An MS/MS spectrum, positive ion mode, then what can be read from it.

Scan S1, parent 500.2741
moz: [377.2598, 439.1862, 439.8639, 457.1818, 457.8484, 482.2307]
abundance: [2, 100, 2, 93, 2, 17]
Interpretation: Composition C23H44NNaO7P+; not identified further. A better scan would help confirm this. Much of the strong signal is not assigned to this ion. tR 418 s.

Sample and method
Sample origin: Homo sapiens
Material: plasma
Extract: modified Folch chloroform/methanol
Method: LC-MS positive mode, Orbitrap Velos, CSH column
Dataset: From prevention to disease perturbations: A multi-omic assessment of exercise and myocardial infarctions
